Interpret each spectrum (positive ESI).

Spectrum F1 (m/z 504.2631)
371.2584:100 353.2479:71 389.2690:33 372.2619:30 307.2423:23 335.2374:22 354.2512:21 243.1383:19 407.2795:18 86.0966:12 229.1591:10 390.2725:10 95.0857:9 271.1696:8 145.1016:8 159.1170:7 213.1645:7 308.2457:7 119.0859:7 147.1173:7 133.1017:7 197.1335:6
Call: Composition C24H42NO8S+; not identified further. Retention 208 s.

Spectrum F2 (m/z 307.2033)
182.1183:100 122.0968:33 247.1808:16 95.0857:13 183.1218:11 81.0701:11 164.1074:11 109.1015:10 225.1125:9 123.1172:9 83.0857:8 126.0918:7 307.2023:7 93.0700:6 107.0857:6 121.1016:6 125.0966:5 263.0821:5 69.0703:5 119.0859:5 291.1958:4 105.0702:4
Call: Low-mass fragments fit 164.1074 C10H14NO+, 126.0918 C7H12NO+, 125.0966 C8H13O+, 123.1172 C9H15+, 122.0968 C8H12N+, 121.1016 C9H13+, 109.1015 C8H13+, 107.0857 C8H11+, 95.0857 C7H11+, 93.0700 C7H9+, 83.0857 C6H11+, 81.0701 C6H9+. Retention 209 s.

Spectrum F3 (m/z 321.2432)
261.1027:100 95.0857:29[C7H11+] 81.0702:27[C6H9+] 130.0657:27 262.1062:23 123.1173:23[C9H15+ (loss of C11H18O3)] 109.1016:21[C8H13+] 111.0808:17[C7H11O+] 121.1016:17[C9H13+] 107.0858:15[C8H11+] 69.0703:13[C5H9+] 93.0701:13[C7H9+] 303.2323:12[C20H31O2+ (loss of H2O)] 119.0860:12[C9H11+] 135.1174:11[C10H15+ (loss of C10H18O3)] 165.0915:10[C10H13O2+ (loss of C10H20O)] 133.1017:10[C10H13+ (loss of C10H20O3)] 147.1174:9[C11H15+ (loss of C9H18O3)] 149.1329:9[C11H17+ (loss of C9H16O3)] 105.0702:9[C8H9+] 109.0652:8[C7H9O+] 159.1172:8[C12H15+ (loss of C8H18O3)]
Call: Composition C20H33O3+; not identified further. Confidence 1.00. Retention 210 s.

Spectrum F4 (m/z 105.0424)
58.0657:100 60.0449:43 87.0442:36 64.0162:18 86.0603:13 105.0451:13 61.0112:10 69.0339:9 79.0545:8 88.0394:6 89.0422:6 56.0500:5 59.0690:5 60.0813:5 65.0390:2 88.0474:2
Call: Composition C4H6N2Na+; not identified further. This ion alone may not settle the call. Some main peaks are unassigned, so the spectrum may be mixed. Retention 211 s.

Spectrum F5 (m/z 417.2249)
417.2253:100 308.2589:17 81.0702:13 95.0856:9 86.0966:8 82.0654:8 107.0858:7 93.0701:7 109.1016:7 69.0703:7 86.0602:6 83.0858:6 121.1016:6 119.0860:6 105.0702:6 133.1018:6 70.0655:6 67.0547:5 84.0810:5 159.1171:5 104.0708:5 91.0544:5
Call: Tentative formulas, best first: C20H37N2O3S2+, score 0.14. Low-mass fragments fit 159.1171 C12H15+, 133.1018 C10H13+, 121.1016 C9H13+, 119.0860 C9H11+, 109.1016 C8H13+, 107.0858 C8H11+, 105.0702 C8H9+, 104.0708 C4H10NO2+, 95.0856 C7H11+, 93.0701 C7H9+, 91.0544 C7H7+, 86.0966 C5H12N+, 86.0602 C4H8NO+, 84.0810 C5H10N+, 83.0858 C6H11+, 82.0654 C5H8N+, 81.0702 C6H9+, 70.0655 C4H8N+, 69.0703 C5H9+, 67.0547 C5H7+. Retention 211 s.

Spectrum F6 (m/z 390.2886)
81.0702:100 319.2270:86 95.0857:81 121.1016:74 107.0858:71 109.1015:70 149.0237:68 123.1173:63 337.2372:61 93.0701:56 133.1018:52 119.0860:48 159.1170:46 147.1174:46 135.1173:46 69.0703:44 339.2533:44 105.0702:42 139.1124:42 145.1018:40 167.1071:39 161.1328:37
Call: Low-mass fragments fit 167.1071 C10H15O2+, 161.1328 C12H17+, 159.1170 C12H15+, 147.1174 C11H15+, 145.1018 C11H13+, 139.1124 C9H15O+, 135.1173 C10H15+, 133.1018 C10H13+, 123.1173 C9H15+, 121.1016 C9H13+, 119.0860 C9H11+, 109.1015 C8H13+, 107.0858 C8H11+, 105.0702 C8H9+, 95.0857 C7H11+, 93.0701 C7H9+, 81.0702 C6H9+, 69.0703 C5H9+. Retention 212 s.

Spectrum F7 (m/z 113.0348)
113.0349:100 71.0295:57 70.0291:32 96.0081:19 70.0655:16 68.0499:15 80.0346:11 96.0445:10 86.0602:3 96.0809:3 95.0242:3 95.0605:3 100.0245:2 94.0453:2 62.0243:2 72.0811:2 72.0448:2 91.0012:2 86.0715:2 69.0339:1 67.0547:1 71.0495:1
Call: Composition C4H5N2O2+; not identified further. Retention 213 s.

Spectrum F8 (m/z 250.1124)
182.0501:100[C6H8N5S+ (loss of C5H8)] 250.1123:49[C11H16N5S+ (precursor)] 194.0503:16[C7H8N5S+ (loss of C4H8)] 69.0702:14[C5H9+ (loss of C6H7N5S)] 204.1388:9 183.0534:6 134.0466:4 232.1334:3 184.0459:2 165.0232:2
Call: [M+H]+ of C11H15N5S; best candidate, uncertain: N-(3-methylbut-2-enyl)-2-methylsulfanyl-7H-purin-6-amine, CSc1nc(NCC=C(C)C)c2[nH]cnc2n1. Confidence 0.69. Retention 214 s.
Possible structures for C11H15N5S [M+H]+ (probability): N-(3-methylbut-2-enyl)-2-methylsulfanyl-7H-purin-6-amine, CSc1nc(NCC=C(C)C)c2[nH]cnc2n1 0.69; none of these 0.31

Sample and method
Organism or sample type: Mus musculus
Acquired on: Q Exactive
Preparation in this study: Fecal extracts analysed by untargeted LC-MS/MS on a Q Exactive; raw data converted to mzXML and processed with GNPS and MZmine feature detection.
This injection: material: feces
Project: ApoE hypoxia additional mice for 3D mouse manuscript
